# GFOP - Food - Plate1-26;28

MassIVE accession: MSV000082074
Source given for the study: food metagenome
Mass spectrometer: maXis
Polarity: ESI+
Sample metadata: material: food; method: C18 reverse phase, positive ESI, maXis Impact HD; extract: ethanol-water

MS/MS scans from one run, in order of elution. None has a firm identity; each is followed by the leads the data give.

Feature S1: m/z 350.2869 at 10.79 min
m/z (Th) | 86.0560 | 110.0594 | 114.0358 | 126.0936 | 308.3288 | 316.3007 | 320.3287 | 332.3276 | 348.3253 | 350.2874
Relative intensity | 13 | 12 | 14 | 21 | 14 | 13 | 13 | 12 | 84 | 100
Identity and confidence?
By mass alone: 110.0594 C6H8NO+. No confident formula. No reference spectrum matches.

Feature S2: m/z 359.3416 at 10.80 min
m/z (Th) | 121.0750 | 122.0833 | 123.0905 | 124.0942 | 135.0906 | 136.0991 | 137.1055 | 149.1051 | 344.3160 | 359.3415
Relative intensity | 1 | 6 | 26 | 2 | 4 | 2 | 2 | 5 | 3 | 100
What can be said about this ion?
Tentative formulas, best first: C24H43N2+ (57% of fragment height). If right, neutral C24H42N2, [M+H]+. If C24H43N2+: main product ions: 137.1055 C8H13N2+, 135.0906 C8H11N2+, 123.0905 C7H11N2+, 121.0750 C7H9N2+. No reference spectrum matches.

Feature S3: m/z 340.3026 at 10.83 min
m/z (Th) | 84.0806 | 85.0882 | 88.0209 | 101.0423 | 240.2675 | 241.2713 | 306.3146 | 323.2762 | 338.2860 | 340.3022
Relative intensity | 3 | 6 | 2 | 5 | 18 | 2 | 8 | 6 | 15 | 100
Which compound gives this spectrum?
Best ion formula, uncertain: C21H42NS+. Confidence 0.54.
Annotated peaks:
84.0806 = C5H10N+
88.0209 = C3H6NS+
101.0423 = C5H9S+
240.2675 = C16H34N+
306.3146 = C21H40N+
323.2762 = C21H39S+
340.3022 = precursor
Possible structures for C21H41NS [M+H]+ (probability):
0.11 CCCCCCCCCCCCCCCC1N=C(C)C(CC)S1 (in silico)
0.89 something else

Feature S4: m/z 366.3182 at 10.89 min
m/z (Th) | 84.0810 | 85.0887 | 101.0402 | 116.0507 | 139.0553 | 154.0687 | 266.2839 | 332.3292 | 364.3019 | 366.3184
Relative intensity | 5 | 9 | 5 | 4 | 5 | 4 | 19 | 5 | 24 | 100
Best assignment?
Precursor loses H2S to 332.3292. By mass alone: 84.0810 C5H10N+. Tentative formulas, best first: C23H44NS+ (64% of fragment height). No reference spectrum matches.

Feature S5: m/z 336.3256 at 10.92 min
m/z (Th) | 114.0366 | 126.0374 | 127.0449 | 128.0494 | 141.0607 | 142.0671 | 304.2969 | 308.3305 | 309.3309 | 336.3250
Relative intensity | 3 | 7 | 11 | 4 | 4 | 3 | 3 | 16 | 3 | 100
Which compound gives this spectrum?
Best ion formula, uncertain: C22H42NO+.

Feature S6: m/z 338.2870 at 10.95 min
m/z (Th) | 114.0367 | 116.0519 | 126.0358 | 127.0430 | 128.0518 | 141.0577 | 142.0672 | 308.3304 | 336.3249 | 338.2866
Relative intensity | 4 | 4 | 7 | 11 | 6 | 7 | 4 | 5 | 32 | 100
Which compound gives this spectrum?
No confident formula. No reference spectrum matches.

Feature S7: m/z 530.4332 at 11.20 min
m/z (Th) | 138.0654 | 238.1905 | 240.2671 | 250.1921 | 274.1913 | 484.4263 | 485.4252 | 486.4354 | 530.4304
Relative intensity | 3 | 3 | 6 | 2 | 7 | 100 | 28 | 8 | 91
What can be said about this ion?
Best ion formula, uncertain: C32H61KNO2+. This ion alone may not settle the call. Confidence 0.60.
Annotated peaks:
240.2671 = C16H34N+
274.1913 = C16H29KN+
484.4263 = C31H59KN+
530.4304 = precursor

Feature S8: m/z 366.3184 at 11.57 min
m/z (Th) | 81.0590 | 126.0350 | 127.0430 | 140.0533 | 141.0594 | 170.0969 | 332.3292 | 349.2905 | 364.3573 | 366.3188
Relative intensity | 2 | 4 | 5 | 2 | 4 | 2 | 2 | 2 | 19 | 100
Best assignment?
Precursor loses NH3 to 349.2905, H2S to 332.3292. No confident formula. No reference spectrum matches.

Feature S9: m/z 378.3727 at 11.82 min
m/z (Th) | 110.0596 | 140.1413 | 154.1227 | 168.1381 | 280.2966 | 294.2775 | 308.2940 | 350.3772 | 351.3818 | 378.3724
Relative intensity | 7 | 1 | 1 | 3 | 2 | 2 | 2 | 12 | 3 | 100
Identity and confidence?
Precursor loses CO to 350.3772. Tentative formulas, best first: C25H48NO+ (66% of fragment height). If right, neutral C25H47NO, [M+H]+. If C25H48NO+: main product ions: 350.3772 C24H48N+, 308.2940 C20H38NO+, 294.2775 C19H36NO+, 168.1381 C10H18NO+, 154.1227 C9H16NO+, 110.0596 C6H8NO+. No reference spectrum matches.

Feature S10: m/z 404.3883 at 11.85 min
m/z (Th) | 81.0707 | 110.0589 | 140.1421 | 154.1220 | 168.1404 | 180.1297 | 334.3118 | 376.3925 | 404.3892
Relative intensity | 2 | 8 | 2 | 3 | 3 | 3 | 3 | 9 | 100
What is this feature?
Precursor loses CO to 376.3925. By mass alone: 154.1220 C9H16NO+, 140.1421 C9H18N+. No confident formula. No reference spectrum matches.

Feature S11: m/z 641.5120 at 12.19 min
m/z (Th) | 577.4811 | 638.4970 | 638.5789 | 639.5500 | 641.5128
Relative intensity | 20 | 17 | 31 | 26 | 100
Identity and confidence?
Likely inorganic or metal-containing ion. Confidence 0.65.

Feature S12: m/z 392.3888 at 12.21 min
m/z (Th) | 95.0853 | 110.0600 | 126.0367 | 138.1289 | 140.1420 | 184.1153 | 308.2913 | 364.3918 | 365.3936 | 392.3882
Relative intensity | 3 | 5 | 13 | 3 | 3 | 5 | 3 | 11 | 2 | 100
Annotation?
Precursor loses CO to 364.3918. By mass alone: 140.1420 C9H18N+, 110.0600 C6H8NO+, 95.0853 C7H11+. No confident formula. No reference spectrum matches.

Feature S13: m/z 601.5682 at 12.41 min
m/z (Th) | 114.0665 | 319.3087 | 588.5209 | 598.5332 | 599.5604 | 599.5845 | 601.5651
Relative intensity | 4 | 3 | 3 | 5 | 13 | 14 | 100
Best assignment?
Likely inorganic or metal-containing ion. Confidence 0.65.

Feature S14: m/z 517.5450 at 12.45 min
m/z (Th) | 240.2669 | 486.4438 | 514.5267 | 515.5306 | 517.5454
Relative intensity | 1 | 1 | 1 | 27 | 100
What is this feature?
Likely inorganic or metal-containing ion. Confidence 0.80.

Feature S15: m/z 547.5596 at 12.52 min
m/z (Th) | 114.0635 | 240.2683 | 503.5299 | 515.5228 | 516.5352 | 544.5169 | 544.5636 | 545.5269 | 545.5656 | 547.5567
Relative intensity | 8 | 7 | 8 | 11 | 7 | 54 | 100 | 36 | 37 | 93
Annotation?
Likely inorganic or metal-containing ion. Confidence 0.65.

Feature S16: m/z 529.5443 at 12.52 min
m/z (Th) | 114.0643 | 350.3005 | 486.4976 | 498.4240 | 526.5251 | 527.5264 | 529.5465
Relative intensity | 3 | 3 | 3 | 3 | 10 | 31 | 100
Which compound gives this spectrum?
Likely inorganic or metal-containing ion. Confidence 0.65.

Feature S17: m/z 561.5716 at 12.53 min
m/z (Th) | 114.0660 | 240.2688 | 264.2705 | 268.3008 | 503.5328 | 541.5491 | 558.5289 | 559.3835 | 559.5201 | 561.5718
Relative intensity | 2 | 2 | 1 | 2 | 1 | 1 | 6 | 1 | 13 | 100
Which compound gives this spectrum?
Likely inorganic or metal-containing ion. Confidence 0.80.

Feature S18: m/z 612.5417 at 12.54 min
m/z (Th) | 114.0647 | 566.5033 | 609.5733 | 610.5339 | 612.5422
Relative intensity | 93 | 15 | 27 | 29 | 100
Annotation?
Likely inorganic or metal-containing ion. Confidence 0.65.

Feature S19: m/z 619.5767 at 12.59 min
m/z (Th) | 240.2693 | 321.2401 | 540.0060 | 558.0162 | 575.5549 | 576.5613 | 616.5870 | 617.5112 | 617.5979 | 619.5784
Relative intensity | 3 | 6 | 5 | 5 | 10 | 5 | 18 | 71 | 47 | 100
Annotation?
Likely inorganic or metal-containing ion. Confidence 0.80.

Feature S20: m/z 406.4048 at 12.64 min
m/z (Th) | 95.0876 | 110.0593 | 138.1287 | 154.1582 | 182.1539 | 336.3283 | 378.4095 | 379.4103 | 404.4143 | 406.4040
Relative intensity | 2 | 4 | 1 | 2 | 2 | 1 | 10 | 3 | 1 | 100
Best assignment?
Best ion formula, uncertain: C27H52NO+. This scan alone may not settle the call.

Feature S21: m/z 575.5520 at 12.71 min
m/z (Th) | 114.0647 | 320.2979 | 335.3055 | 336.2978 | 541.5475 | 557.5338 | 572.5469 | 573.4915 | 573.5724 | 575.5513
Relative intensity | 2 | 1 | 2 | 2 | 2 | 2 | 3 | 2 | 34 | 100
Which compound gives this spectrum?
Likely inorganic or metal-containing ion. Confidence 0.80.

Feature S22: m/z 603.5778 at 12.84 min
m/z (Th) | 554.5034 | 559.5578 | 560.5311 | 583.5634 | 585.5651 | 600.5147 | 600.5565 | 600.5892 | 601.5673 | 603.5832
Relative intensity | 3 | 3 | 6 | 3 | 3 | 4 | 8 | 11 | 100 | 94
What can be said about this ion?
Likely inorganic or metal-containing ion. Confidence 0.80.

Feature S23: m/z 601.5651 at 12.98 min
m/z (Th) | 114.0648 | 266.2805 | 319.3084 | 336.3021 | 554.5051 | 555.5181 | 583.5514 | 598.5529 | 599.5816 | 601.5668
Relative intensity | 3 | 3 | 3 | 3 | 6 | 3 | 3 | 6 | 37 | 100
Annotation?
Likely inorganic or metal-containing ion. Confidence 0.65.

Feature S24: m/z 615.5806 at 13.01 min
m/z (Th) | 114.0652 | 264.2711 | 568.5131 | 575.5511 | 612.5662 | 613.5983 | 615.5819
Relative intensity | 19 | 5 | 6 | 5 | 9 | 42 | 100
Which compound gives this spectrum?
Likely inorganic or metal-containing ion. Confidence 0.65.

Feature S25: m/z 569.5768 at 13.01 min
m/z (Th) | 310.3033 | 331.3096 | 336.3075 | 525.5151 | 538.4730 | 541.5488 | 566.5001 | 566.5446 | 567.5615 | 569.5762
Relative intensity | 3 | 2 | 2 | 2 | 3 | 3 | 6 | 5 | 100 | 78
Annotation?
Likely inorganic or metal-containing ion. Confidence 0.65.

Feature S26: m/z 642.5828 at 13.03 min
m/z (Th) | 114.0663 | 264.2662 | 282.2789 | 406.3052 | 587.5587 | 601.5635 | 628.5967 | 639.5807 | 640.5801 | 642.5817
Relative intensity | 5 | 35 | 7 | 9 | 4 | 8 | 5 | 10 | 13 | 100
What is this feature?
Best ion formula, uncertain: C42H76NO3+. Confidence 0.59.
Annotated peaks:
264.2662 = C18H34N+
282.2789 = C18H36NO+
587.5587 = C39H73NO2+•
